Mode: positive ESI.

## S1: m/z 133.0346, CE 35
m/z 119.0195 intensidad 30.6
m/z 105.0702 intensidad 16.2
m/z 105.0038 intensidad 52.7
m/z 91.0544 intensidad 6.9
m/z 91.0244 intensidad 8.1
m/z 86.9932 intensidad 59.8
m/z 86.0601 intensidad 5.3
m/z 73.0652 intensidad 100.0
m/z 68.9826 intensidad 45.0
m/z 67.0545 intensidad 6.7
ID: Likely magnesium adduct ion: MgC3H9O4+. Confidence 0.97. The spectrum may be mixed. Retention 6.6 min.

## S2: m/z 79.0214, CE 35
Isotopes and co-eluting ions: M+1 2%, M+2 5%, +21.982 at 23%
m/z 79.0217 intensidad 70.8 <C2H7OS+ precursor>
m/z 67.4716 intensidad 3.8
m/z 67.3296 intensidad 4.1
m/z 63.9982 intensidad 100.0
m/z 62.0188 intensidad 6.6
m/z 61.0111 intensidad 25.9 <C2H5S+ (loss of H2O)>
m/z 60.4455 intensidad 3.4
m/z 59.0730 intensidad 3.8
m/z 56.7537 intensidad 4.9
m/z 55.6920 intensidad 4.1
m/z 51.7575 intensidad 4.0
ID: Dimethyl sulfoxide, C[S+](C)[O-]; C2H6OS, [M+H]+. No standard was run. Confidence 0.90. Retention 6.6 min.
Candidates for C2H6OS [M+H]+, with the chance of each: Dimethyl sulfoxide, C[S+](C)[O-], p=0.90; none of these, p=0.10

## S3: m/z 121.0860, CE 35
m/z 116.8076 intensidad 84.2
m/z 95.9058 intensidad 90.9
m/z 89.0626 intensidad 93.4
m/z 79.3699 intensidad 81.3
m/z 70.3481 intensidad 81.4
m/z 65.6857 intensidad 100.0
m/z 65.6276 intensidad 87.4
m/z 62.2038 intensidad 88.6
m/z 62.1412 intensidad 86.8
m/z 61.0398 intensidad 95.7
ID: Best ion formula, uncertain: C5H13O3+. Some main peaks are unassigned, so the spectrum may be mixed. The spectrum may be mixed. Retention 6.7 min.

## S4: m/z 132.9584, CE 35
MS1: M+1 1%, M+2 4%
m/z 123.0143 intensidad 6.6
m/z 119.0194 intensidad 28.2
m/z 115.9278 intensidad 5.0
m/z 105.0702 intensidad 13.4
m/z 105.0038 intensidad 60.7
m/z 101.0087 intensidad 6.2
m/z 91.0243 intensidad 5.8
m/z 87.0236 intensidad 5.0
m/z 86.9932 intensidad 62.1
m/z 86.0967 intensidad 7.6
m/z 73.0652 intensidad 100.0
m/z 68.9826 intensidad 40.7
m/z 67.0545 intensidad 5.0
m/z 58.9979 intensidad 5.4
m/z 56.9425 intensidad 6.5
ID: No formula scored well. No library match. Retention 6.7 min.

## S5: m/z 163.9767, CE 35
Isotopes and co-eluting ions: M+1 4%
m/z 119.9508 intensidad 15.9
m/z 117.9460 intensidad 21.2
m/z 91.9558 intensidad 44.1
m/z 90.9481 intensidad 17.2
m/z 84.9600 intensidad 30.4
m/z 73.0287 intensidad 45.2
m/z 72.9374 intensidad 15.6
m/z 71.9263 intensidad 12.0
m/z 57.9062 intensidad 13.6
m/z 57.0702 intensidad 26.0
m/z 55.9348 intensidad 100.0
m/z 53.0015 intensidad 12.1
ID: Reads as inorganic or metal-containing ion. Confidence 0.80. Retention 6.7 min.

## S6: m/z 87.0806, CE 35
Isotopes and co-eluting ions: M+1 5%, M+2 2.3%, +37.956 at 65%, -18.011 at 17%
m/z 87.0808 intensidad 25.5 <C5H11O+ precursor>
m/z 77.6660 intensidad 17.5
m/z 69.0703 intensidad 100.0 <C5H9+ (loss of H2O)>
ID: Ion formula C5H11O+; adduct and structure open. This scan alone may not settle the call. Confidence 0.98. Retention 6.7 min.
Candidates for C5H10O [M+H]+, with the chance of each: Cyclopentanol, OC1CCCC1, p=0.13; 2-methyl-3-buten-2-ol, C=CC(C)(C)O, p=0.06; 2-Methyltetrahydrofuran, CC1CCCO1, p=0.03; none of these, p=0.78

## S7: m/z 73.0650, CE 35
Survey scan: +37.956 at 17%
m/z 73.0651 intensidad 74.8 <C4H9O+ precursor>
m/z 71.1314 intensidad 22.4
m/z 67.6311 intensidad 28.2
m/z 57.9020 intensidad 24.0
m/z 55.0544 intensidad 100.0 <C4H7+ (loss of H2O)>
ID: Ion formula C4H9O+; adduct and structure open. Confidence 0.99. Retention 6.7 min.
Candidates for C4H8O [M+H]+, with the chance of each: 2-methylpropanal, CC(C)C=O, p=0.14; Butanone, CCC(C)=O, p=0.07; none of these, p=0.79

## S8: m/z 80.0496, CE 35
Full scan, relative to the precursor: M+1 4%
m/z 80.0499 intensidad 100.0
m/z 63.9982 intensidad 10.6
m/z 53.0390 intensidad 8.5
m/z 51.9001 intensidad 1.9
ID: Best ion formula, uncertain: C5H6N+. Retention 6.7 min.

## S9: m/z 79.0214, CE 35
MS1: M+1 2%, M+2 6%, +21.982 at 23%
m/z 79.0217 intensidad 89.6 <C2H7OS+ precursor>
m/z 69.2325 intensidad 4.1
m/z 63.9982 intensidad 100.0
m/z 63.8935 intensidad 3.8
m/z 62.9902 intensidad 4.5 <CH3OS+ (loss of CH4)>
m/z 62.0187 intensidad 5.5
m/z 61.1975 intensidad 5.1
m/z 61.0111 intensidad 22.7 <C2H5S+ (loss of H2O)>
m/z 59.5831 intensidad 3.7
m/z 58.7012 intensidad 3.6
m/z 50.4124 intensidad 4.0
ID: Dimethyl sulfoxide, C[S+](C)[O-]; C2H6OS, [M+H]+. No standard was run. Confidence 0.90. Retention 6.7 min.
Candidates for C2H6OS [M+H]+, with the chance of each: Dimethyl sulfoxide, C[S+](C)[O-], p=0.90; none of these, p=0.10

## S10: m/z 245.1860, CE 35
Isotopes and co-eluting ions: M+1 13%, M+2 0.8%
m/z 245.1868 intensidad 2.0 <C12H25N2O3+ precursor>
m/z 132.1025 intensidad 1.8
m/z 86.0970 intensidad 100.0 <C5H12N+>
m/z 69.0703 intensidad 12.8 <C5H9+>
ID: [M+H]+ of C12H24N2O3; a weak lead is H-Leu-Ile-OH, CCC(C)C(NC(=O)C(N)CC(C)C)C(=O)O or something close to it. Likely class: Carboxylic acids and derivatives. Confidence 0.52. Retention 6.8 min.
Candidates for C12H24N2O3 [M+H]+, with the chance of each: Isoleucylisoleucine, CCC(C)C(N)C(=O)NC(C(=O)O)C(C)CC, p=0.06; Leucylleucine, CC(C)CC(N)C(=O)NC(CC(C)C)C(=O)O, p=0.05; H-Leu-Ile-OH, CCC(C)C(NC(=O)C(N)CC(C)C)C(=O)O, p=0.05; H-Ile-Leu-OH, CCC(C)C(N)C(=O)NC(CC(C)C)C(=O)O, p=0.04; none of these, p=0.80

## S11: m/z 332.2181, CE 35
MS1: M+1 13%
m/z 310.9710 intensidad 11.8
m/z 309.1439 intensidad 10.7
m/z 281.7608 intensidad 10.2
m/z 275.0168 intensidad 12.6
m/z 214.1874 intensidad 10.4
m/z 201.1240 intensidad 29.1 <C9H17N2O3+>
m/z 193.1513 intensidad 10.7
m/z 190.8669 intensidad 10.9
m/z 173.1291 intensidad 100.0 <C8H17N2O2+>
m/z 172.1242 intensidad 10.5
m/z 149.9968 intensidad 15.1
m/z 149.9784 intensidad 14.6
m/z 149.9701 intensidad 9.0
m/z 114.9319 intensidad 10.6
m/z 75.1082 intensidad 10.0
m/z 74.0603 intensidad 11.9 <C3H8NO+>
m/z 72.0811 intensidad 26.3 <C4H10N+>
ID: Best ion formula, uncertain: C15H30N3O5+. Confidence 0.77. Retention 6.8 min.
Candidates for C15H29N3O5 [M+H]+, with the chance of each: Thr-Val-Leu, CC(C)CC(NC(=O)C(NC(=O)C(N)C(C)O)C(C)C)C(=O)O, p=0.13; Ser-Ile-Ile, CCC(C)C(NC(=O)C(NC(=O)C(N)CO)C(C)CC)C(=O)O, p=0.08; Thr-Val-Ile, CCC(C)C(NC(=O)C(NC(=O)C(N)C(C)O)C(C)C)C(=O)O, p=0.04; none of these, p=0.75

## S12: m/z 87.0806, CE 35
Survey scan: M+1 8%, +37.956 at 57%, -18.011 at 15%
m/z 87.0809 intensidad 35.9 <C5H11O+ precursor>
m/z 69.0703 intensidad 100.0 <C5H9+ (loss of H2O)>
m/z 56.6015 intensidad 15.0
m/z 52.2596 intensidad 16.7
m/z 51.8913 intensidad 15.6
m/z 51.7199 intensidad 15.8
ID: Ion formula C5H11O+; adduct and structure open. This scan alone may not settle the call. Confidence 0.98. Retention 6.8 min.
Candidates for C5H10O [M+H]+, with the chance of each: Cyclopentanol, OC1CCCC1, p=0.13; 2-methyl-3-buten-2-ol, C=CC(C)(C)O, p=0.07; 2-Methyltetrahydrofuran, CC1CCCO1, p=0.03; none of these, p=0.77

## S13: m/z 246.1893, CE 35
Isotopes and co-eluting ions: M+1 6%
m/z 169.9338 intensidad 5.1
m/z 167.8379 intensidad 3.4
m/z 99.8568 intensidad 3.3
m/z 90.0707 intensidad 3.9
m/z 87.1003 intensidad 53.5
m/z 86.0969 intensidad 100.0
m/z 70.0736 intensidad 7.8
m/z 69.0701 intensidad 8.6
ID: C12H25N2O3+; most likely C12H24N2O3 as [M+H]+. No structure assigned. What was isolated is the M+1 isotope of that ion. Confidence 0.89. Retention 6.8 min.

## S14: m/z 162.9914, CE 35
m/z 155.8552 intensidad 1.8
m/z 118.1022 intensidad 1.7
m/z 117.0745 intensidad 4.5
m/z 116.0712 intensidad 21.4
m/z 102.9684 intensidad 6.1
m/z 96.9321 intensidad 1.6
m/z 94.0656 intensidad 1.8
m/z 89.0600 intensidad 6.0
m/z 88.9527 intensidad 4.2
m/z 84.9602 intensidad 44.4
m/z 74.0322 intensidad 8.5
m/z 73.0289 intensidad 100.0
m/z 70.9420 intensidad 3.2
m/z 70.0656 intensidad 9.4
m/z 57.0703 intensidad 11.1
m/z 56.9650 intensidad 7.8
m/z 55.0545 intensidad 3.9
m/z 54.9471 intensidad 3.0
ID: No formula scored well. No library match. The spectrum may be mixed. Retention 6.8 min.

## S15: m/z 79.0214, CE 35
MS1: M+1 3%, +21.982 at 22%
m/z 79.0217 intensidad 70.2 <C2H7OS+ precursor>
m/z 66.7037 intensidad 3.7
m/z 63.9982 intensidad 100.0
m/z 62.0188 intensidad 6.7
m/z 61.0111 intensidad 18.8 <C2H5S+ (loss of H2O)>
m/z 56.7222 intensidad 3.7
m/z 53.7675 intensidad 3.5
m/z 52.3508 intensidad 4.1
ID: Dimethyl sulfoxide, C[S+](C)[O-]; C2H6OS, [M+H]+. No standard was run. Confidence 0.90. Retention 6.8 min.
Candidates for C2H6OS [M+H]+, with the chance of each: Dimethyl sulfoxide, C[S+](C)[O-], p=0.90; none of these, p=0.10

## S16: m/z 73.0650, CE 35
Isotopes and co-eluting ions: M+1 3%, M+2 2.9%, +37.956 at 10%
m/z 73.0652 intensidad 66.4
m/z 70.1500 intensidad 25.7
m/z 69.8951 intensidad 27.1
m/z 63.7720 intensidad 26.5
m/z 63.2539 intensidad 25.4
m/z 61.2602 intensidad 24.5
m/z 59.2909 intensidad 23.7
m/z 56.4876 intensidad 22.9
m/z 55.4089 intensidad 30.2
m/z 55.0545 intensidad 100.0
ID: Ion formula C4H9O+; adduct and structure open. This scan alone may not settle the call. Some main peaks are unassigned, so the spectrum may be mixed. Retention 6.8 min.

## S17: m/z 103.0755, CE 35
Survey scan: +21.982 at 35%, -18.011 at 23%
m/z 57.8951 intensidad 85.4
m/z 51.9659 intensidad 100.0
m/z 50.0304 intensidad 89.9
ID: C5H11O2+; most likely C5H10O2 as [M+H]+. No structure assigned. Some main peaks are unassigned, so the spectrum may be mixed. Retention 6.8 min.

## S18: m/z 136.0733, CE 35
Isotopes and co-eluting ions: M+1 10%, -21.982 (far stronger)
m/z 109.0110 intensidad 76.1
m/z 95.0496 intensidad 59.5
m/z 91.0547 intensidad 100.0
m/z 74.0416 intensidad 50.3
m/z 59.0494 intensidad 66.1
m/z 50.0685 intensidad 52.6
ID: Ion formula C6H11NNaO+; adduct and structure open. This ion alone may not settle the call. Retention 6.9 min.

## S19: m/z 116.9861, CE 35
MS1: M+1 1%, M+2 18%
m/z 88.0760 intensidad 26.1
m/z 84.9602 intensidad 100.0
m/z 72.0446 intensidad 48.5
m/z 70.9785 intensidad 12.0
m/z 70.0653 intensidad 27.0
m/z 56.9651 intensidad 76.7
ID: Reads as inorganic or metal-containing ion. This scan alone may not settle the call. Confidence 0.78. Retention 6.9 min.

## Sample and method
Sample origin: Vibrio cholerae
Instrument: Thermo Fusion Orbitrap
Method: rp pos
Strain: N16961 background
Material: bacterial cells
Project: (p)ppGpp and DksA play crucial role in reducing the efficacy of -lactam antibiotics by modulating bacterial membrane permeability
